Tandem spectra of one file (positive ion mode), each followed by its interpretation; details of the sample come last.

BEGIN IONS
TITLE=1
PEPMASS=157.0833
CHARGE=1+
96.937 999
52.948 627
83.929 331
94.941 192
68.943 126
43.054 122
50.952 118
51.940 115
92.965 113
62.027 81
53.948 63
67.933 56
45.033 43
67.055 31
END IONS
Reads as inorganic or metal-containing ion. Confidence 0.80. RT = 3179 s

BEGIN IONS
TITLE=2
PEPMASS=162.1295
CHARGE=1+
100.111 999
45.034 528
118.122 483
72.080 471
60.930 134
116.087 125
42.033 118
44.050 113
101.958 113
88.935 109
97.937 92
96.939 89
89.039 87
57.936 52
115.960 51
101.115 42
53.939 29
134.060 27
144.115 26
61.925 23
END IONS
Losses from the precursor: C2H6O to 116.087. By mass alone: 100.111 C6H14N+, 89.039 C7H5+, 72.080 C4H10N+, 44.050 C2H6N+. No formula scored well. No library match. RT = 3179 s

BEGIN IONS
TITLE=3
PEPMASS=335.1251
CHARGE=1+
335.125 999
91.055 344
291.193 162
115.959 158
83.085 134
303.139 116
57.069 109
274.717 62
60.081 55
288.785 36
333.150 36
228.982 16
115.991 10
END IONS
Tentatively Benzyl butyl phthalate, CCCCOC(=O)c1ccccc1C(=O)OCc1ccccc1 or a related isomer (C19H20O4, [M+Na]+). RT = 3182 s

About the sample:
Organism or sample type: Homo sapiens
Instrument: 6545 Q-TOF LC/MS
Study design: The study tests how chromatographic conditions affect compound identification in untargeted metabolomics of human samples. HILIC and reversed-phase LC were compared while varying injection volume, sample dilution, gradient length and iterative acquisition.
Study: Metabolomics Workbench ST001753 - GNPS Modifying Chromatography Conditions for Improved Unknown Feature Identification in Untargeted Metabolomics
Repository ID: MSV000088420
